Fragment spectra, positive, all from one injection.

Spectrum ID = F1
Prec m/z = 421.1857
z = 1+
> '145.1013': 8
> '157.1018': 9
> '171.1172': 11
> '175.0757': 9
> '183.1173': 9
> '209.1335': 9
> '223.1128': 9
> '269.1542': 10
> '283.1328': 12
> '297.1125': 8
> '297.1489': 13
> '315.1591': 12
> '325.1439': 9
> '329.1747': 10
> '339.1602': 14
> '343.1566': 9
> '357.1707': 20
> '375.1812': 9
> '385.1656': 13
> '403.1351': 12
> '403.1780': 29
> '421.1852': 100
Likely formula C22H28O8 ([M+H]+, ion C22H29O8+). It comes off at 6.3 min.
Peaks: 145.1013: C11H13+ | 157.1018: C12H13+ | 171.1172: C13H15+ | 175.0757: C11H11O2+ | 183.1173: C14H15+ | 209.1335: C16H17+ | 223.1128: C16H15O+ | 269.1542: C18H21O2+ | 283.1328: C18H19O3+ | 297.1489: C19H21O3+ | 315.1591: C19H23O4+ | 325.1439: C20H21O4+ | 329.1747: C20H25O4+ | 339.1602: C21H23O4+ | 357.1707: C21H25O5+ | 375.1812: C21H27O6+ | 385.1656: C22H25O6+ | 421.1852: C22H29O8+ (precursor)

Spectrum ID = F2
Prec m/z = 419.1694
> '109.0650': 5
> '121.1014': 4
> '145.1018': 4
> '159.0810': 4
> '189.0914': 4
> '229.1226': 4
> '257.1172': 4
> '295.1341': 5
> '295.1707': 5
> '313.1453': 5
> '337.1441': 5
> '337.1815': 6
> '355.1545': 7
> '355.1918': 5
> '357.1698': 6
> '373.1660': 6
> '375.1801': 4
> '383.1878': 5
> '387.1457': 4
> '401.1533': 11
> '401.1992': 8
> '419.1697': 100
Ion formula probably C22H27O8+. It comes off at 6.3 min.
Peaks: 109.0650: C7H9O+ | 121.1014: C9H13+ | 145.1018: C11H13+ | 159.0810: C11H11O+ | 189.0914: C12H13O2+ | 229.1226: C15H17O2+ | 257.1172: C16H17O3+ | 337.1441: C21H21O4+ | 355.1545: C21H23O5+ | 357.1698: C21H25O5+ | 375.1801: C21H27O6+ | 419.1697: C22H27O8+ (precursor)

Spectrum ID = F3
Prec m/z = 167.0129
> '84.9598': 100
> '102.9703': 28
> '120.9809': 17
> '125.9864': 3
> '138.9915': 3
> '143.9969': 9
Likely inorganic or metal-containing ion. It comes off at 6.3 min.

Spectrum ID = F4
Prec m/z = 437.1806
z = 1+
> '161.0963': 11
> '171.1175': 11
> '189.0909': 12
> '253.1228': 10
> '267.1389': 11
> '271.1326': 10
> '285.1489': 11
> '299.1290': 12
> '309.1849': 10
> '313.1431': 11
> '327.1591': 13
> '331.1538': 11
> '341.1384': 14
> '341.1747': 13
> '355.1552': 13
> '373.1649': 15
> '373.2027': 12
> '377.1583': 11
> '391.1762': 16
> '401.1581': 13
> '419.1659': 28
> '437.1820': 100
Likely formula C22H28O9 ([M+H]+, ion C22H29O9+). It comes off at 6.3 min.
Peaks: 161.0963: C11H13O+ | 171.1175: C13H15+ | 189.0909: C12H13O2+ | 253.1228: C17H17O2+ | 267.1389: C18H19O2+ | 271.1326: C17H19O3+ | 285.1489: C18H21O3+ | 313.1431: C19H21O4+ | 327.1591: C20H23O4+ | 331.1538: C19H23O5+ | 341.1384: C20H21O5+ | 341.1747: C21H25O4+ | 355.1552: C21H23O5+ | 373.1649: C21H25O6+ | 391.1762: C21H27O7+ | 437.1820: C22H29O9+ (precursor)
Ranked candidates for C22H28O9 [M+H]+: holocanthone, CC(=O)OC1C(=O)OC2CC3C(C)=CC(=O)C(O)C3(C)C3C4(O)OCC23C1C(C)C4O, p=26% | not listed, p=74%

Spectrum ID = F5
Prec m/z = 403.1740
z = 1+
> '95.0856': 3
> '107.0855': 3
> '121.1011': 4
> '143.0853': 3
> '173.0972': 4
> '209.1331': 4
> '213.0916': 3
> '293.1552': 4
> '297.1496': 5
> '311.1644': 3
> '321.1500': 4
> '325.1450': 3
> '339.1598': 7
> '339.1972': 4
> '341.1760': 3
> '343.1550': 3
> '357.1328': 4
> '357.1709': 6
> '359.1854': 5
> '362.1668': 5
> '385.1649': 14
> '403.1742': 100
Ion formula probably C22H27O7+. It comes off at 6.3 min.
Peaks: 95.0856: C7H11+ | 107.0855: C8H11+ | 121.1011: C9H13+ | 143.0853: C11H11+ | 209.1331: C16H17+ | 213.0916: C14H13O2+ | 297.1496: C19H21O3+ | 311.1644: C20H23O3+ | 339.1598: C21H23O4+ | 341.1760: C21H25O4+ | 343.1550: C20H23O5+ | 357.1328: C20H21O6+ | 357.1709: C21H25O5+ | 359.1854: C21H27O5+ | 385.1649: C22H25O6+ | 403.1742: C22H27O7+ (precursor)

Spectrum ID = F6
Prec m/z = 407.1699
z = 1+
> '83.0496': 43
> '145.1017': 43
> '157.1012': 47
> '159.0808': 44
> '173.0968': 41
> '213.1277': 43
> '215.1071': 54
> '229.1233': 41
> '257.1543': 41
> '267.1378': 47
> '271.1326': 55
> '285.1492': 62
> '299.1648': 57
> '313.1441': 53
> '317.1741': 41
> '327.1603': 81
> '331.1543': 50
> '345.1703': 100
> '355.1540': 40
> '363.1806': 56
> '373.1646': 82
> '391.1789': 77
Ion formula probably C21H27O8+. It comes off at 6.4 min.
Peaks: 83.0496: C5H7O+ | 145.1017: C11H13+ | 157.1012: C12H13+ | 159.0808: C11H11O+ | 173.0968: C12H13O+ | 213.1277: C15H17O+ | 215.1071: C14H15O2+ | 229.1233: C15H17O2+ | 257.1543: C17H21O2+ | 267.1378: C18H19O2+ | 271.1326: C17H19O3+ | 285.1492: C18H21O3+ | 299.1648: C19H23O3+ | 313.1441: C19H21O4+ | 317.1741: C19H25O4+ | 327.1603: C20H23O4+ | 331.1543: C19H23O5+ | 345.1703: C20H25O5+ | 363.1806: C20H27O6+

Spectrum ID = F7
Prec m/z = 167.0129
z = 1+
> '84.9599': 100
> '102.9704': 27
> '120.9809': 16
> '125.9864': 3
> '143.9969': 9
Likely inorganic or metal-containing ion. It comes off at 6.4 min.

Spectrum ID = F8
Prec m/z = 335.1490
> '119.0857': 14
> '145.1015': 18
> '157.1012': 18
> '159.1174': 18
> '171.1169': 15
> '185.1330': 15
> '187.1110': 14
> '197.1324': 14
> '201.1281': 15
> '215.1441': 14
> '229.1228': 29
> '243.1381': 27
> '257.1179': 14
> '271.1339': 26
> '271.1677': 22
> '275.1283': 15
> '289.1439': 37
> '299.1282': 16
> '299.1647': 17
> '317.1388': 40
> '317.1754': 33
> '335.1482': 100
Likely formula C18H22O6 ([M+H]+, ion C18H23O6+). It comes off at 6.4 min.
Peaks: 119.0857: C9H11+ | 145.1015: C11H13+ | 157.1012: C12H13+ | 159.1174: C12H15+ | 171.1169: C13H15+ | 185.1330: C14H17+ | 187.1110: C13H15O+ | 197.1324: C15H17+ | 201.1281: C14H17O+ | 215.1441: C15H19O+ | 229.1228: C15H17O2+ | 243.1381: C16H19O2+ | 257.1179: C16H17O3+ | 271.1339: C17H19O3+ | 275.1283: C16H19O4+ | 289.1439: C17H21O4+ | 299.1282: C18H19O4+ | 317.1388: C18H21O5+ | 335.1482: C18H23O6+ (precursor)

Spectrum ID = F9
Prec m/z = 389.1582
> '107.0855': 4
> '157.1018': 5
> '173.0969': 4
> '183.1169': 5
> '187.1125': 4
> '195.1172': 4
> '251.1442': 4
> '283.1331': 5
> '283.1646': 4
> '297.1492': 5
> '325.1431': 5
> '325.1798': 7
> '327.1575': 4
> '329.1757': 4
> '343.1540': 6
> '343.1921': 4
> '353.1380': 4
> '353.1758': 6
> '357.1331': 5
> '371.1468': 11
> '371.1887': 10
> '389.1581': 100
Ion formula probably C21H25O7+. A better scan would help confirm this. It comes off at 6.4 min.
Peaks: 107.0855: C8H11+ | 157.1018: C12H13+ | 173.0969: C12H13O+ | 183.1169: C14H15+ | 187.1125: C13H15O+ | 195.1172: C15H15+ | 283.1331: C18H19O3+ | 297.1492: C19H21O3+ | 325.1431: C20H21O4+ | 343.1540: C20H23O5+ | 353.1380: C21H21O5+ | 357.1331: C20H21O6+ | 389.1581: C21H25O7+ (precursor)

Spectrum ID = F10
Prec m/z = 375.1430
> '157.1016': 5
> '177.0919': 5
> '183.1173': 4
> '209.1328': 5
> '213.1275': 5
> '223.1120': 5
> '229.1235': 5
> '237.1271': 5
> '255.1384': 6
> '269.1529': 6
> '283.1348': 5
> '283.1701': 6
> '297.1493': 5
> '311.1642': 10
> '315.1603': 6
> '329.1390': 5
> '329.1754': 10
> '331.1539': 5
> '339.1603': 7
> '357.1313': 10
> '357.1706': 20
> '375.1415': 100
Neutral losses: CO2 to 331.1539. Low-mass fragments fit 157.1016 C12H13+. It comes off at 6.4 min.

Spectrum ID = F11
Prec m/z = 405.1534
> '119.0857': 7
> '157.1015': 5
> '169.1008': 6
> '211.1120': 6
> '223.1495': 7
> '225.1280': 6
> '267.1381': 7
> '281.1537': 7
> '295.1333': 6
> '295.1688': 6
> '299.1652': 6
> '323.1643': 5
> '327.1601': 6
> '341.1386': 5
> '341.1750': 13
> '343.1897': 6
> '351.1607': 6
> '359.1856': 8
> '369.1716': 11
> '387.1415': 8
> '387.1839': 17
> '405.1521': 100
Likely metal adduct ion. It comes off at 6.4 min.

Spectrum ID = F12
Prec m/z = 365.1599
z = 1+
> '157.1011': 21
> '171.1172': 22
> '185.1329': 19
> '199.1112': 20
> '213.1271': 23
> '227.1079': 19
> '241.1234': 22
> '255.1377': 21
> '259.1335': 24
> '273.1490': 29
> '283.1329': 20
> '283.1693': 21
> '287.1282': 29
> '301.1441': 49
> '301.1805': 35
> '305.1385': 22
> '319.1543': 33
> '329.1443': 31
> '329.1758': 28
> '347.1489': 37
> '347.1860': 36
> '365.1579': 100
Likely formula C19H24O7 ([M+H]+, ion C19H25O7+). It comes off at 6.5 min.
Peaks: 157.1011: C12H13+ | 171.1172: C13H15+ | 185.1329: C14H17+ | 199.1112: C14H15O+ | 213.1271: C15H17O+ | 241.1234: C16H17O2+ | 255.1377: C17H19O2+ | 259.1335: C16H19O3+ | 273.1490: C17H21O3+ | 283.1329: C18H19O3+ | 287.1282: C17H19O4+ | 301.1441: C18H21O4+ | 305.1385: C17H21O5+ | 319.1543: C18H23O5+ | 347.1489: C19H23O6+ | 365.1579: C19H25O7+ (precursor)

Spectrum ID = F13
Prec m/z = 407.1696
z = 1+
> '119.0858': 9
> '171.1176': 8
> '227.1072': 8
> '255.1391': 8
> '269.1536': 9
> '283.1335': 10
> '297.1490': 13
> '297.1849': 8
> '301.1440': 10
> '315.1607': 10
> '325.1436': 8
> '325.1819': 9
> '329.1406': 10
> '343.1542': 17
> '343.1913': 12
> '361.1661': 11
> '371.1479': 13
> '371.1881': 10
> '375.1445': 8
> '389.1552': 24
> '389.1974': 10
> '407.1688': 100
Likely formula C21H26O8 ([M+H]+, ion C21H27O8+). It comes off at 6.5 min.
Peaks: 119.0858: C9H11+ | 171.1176: C13H15+ | 227.1072: C15H15O2+ | 269.1536: C18H21O2+ | 283.1335: C18H19O3+ | 297.1490: C19H21O3+ | 301.1440: C18H21O4+ | 325.1436: C20H21O4+ | 343.1542: C20H23O5+ | 371.1479: C21H23O6+ | 375.1445: C20H23O7+ | 407.1688: C21H27O8+ (precursor)

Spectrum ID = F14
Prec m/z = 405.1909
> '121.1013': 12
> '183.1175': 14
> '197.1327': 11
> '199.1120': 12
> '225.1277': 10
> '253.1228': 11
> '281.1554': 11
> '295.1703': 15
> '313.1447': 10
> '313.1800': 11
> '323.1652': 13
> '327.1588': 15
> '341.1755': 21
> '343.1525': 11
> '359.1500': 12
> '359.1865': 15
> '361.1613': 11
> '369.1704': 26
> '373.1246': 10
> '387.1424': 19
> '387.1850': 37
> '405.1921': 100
Likely formula C22H28O7 ([M+H]+, ion C22H29O7+). It comes off at 6.5 min.
Peaks: 121.1013: C9H13+ | 183.1175: C14H15+ | 197.1327: C15H17+ | 199.1120: C14H15O+ | 225.1277: C16H17O+ | 253.1228: C17H17O2+ | 295.1703: C20H23O2+ | 313.1800: C20H25O3+ | 323.1652: C21H23O3+ | 327.1588: C20H23O4+ | 341.1755: C21H25O4+ | 359.1500: C20H23O6+ | 359.1865: C21H27O5+ | 369.1704: C22H25O5+ | 405.1921: C22H29O7+ (precursor)

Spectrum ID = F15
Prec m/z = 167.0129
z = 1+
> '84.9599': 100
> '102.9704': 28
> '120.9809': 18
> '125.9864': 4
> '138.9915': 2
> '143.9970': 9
Likely inorganic or metal-containing ion. It comes off at 6.5 min.

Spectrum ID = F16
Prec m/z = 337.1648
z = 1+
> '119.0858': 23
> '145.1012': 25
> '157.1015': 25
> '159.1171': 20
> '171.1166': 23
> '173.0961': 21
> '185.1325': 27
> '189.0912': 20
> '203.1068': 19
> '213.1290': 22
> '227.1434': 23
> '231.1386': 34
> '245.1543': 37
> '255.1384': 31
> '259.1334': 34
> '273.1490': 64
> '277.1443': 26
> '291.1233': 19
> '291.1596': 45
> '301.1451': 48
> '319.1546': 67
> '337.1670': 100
Neutral losses: H2O to 319.1546, CH2O2 to 291.1596, C2H4O2 to 277.1443, CH2O2 + H2O to 273.1490. Low-mass fragments fit 171.1166 C13H15+, 159.1171 C12H15+, 157.1015 C12H13+, 145.1012 C11H13+, 119.0858 C9H11+. It comes off at 6.5 min.

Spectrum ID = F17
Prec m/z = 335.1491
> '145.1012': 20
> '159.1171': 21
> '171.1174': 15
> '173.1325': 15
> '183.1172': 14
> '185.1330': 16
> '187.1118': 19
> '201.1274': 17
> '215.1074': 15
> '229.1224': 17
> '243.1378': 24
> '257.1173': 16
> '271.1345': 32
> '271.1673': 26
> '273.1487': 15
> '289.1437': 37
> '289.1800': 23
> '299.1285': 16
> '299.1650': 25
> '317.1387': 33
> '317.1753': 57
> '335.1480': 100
Likely formula C18H22O6 ([M+H]+, ion C18H23O6+). It comes off at 6.5 min.
Peaks: 145.1012: C11H13+ | 159.1171: C12H15+ | 171.1174: C13H15+ | 173.1325: C13H17+ | 183.1172: C14H15+ | 185.1330: C14H17+ | 187.1118: C13H15O+ | 201.1274: C14H17O+ | 215.1074: C14H15O2+ | 229.1224: C15H17O2+ | 243.1378: C16H19O2+ | 257.1173: C16H17O3+ | 273.1487: C17H21O3+ | 289.1437: C17H21O4+ | 299.1285: C18H19O4+ | 317.1387: C18H21O5+ | 335.1480: C18H23O6+ (precursor)

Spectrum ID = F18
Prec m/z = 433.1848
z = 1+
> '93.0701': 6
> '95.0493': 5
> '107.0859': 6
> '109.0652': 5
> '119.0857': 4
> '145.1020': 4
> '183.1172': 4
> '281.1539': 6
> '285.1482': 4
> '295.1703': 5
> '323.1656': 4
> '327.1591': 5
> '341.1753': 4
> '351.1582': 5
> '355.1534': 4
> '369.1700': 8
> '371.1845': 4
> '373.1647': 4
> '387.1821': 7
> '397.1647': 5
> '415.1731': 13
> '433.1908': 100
Neutral losses: 2 H2O to 397.1647, C2H4O2 to 373.1647, CH2O2 + H2O to 369.1700. Low-mass fragments fit 119.0857 C9H11+, 109.0652 C7H9O+, 107.0859 C8H11+, 95.0493 C6H7O+, 93.0701 C7H9+. It comes off at 6.5 min.

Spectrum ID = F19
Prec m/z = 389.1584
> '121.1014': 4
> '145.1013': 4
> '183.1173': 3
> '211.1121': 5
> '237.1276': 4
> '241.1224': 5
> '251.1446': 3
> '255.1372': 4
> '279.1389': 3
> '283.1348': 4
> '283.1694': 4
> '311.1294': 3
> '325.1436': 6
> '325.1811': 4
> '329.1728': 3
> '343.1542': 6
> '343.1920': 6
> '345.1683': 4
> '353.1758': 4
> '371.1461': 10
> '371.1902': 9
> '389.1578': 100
Ion formula probably C21H25O7+. A better scan would help confirm this. It comes off at 6.5 min.
Peaks: 121.1014: C9H13+ | 145.1013: C11H13+ | 183.1173: C14H15+ | 211.1121: C15H15O+ | 237.1276: C17H17O+ | 241.1224: C16H17O2+ | 255.1372: C17H19O2+ | 279.1389: C19H19O2+ | 283.1694: C19H23O2+ | 325.1436: C20H21O4+ | 343.1542: C20H23O5+ | 389.1578: C21H25O7+ (precursor)

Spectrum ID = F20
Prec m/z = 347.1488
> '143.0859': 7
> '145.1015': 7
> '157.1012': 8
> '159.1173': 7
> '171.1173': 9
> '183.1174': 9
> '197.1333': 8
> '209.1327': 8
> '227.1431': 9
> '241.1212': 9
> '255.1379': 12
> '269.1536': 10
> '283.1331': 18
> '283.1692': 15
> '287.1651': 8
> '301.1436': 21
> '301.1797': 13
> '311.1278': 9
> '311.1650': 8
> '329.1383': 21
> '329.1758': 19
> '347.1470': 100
Likely formula C19H22O6 ([M+H]+, ion C19H23O6+). It comes off at 6.5 min.
Peaks: 143.0859: C11H11+ | 145.1015: C11H13+ | 157.1012: C12H13+ | 159.1173: C12H15+ | 171.1173: C13H15+ | 183.1174: C14H15+ | 197.1333: C15H17+ | 209.1327: C16H17+ | 227.1431: C16H19O+ | 255.1379: C17H19O2+ | 269.1536: C18H21O2+ | 283.1331: C18H19O3+ | 301.1436: C18H21O4+ | 311.1278: C19H19O4+ | 329.1383: C19H21O5+ | 347.1470: C19H23O6+ (precursor)
Ranked candidates for C19H22O6 [M+H]+: Gibberellic acid, C=C1CC23CC1(O)CCC2C12C=CC(O)C(C)(C(=O)O1)C2C3C(=O)O, p=17% | Ponalactone A, CC(C)C1OC(=O)C=C2C1=CC1OC(=O)C3(C)C(O)C4OC4C2(C)C13, p=6% | not listed, p=77%

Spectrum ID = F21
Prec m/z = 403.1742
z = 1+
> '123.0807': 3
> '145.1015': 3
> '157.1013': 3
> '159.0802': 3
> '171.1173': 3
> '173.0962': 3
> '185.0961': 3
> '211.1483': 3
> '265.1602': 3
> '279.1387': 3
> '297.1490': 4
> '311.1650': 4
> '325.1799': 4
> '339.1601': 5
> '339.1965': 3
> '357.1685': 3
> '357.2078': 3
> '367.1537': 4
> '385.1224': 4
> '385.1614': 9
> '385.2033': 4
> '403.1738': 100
Ion formula probably C22H27O7+. A better scan would help confirm this. It comes off at 6.5 min.
Peaks: 123.0807: C8H11O+ | 145.1015: C11H13+ | 157.1013: C12H13+ | 159.0802: C11H11O+ | 171.1173: C13H15+ | 173.0962: C12H13O+ | 185.0961: C13H13O+ | 211.1483: C16H19+ | 279.1387: C19H19O2+ | 297.1490: C19H21O3+ | 311.1650: C20H23O3+ | 325.1799: C21H25O3+ | 339.1601: C21H23O4+ | 367.1537: C22H23O5+ | 403.1738: C22H27O7+ (precursor)

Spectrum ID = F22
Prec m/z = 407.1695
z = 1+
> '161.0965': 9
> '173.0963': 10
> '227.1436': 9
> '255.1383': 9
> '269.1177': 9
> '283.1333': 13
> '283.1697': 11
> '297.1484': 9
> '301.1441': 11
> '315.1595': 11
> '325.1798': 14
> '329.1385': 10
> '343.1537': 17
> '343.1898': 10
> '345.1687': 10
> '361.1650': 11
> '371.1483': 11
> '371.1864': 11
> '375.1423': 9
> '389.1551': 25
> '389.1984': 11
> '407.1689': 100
Ion formula probably C21H27O8+. A better scan would help confirm this. It comes off at 6.6 min.
Peaks: 161.0965: C11H13O+ | 173.0963: C12H13O+ | 227.1436: C16H19O+ | 255.1383: C17H19O2+ | 269.1177: C17H17O3+ | 283.1333: C18H19O3+ | 283.1697: C19H23O2+ | 297.1484: C19H21O3+ | 301.1441: C18H21O4+ | 315.1595: C19H23O4+ | 329.1385: C19H21O5+ | 343.1537: C20H23O5+ | 345.1687: C20H25O5+ | 361.1650: C20H25O6+ | 371.1483: C21H23O6+ | 407.1689: C21H27O8+ (precursor)

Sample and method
Source given for the study: environmental samples
Mass spectrometer: Q Exactive
Method: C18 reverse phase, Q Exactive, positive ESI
Extract: solid phase extraction (PPL), methanol
Material: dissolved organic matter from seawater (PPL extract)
Study: Lab ETNP 2017 and 2018
Keywords: DOM, marine metabolomes
